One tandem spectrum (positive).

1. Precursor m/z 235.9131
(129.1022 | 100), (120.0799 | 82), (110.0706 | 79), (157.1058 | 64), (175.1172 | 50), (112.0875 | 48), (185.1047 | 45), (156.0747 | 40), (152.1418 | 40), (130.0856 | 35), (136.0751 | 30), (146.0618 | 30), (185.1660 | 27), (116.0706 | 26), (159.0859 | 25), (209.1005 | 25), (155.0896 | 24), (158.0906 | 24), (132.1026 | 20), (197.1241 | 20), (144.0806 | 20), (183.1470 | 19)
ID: Unassigned. It comes off at 140 s.

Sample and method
MS platform: maXis
Run details: medium: BHI liquid medium; method: C18 reversed phase, ESI positive, maXis Q-TOF; run type: medium control
Dataset: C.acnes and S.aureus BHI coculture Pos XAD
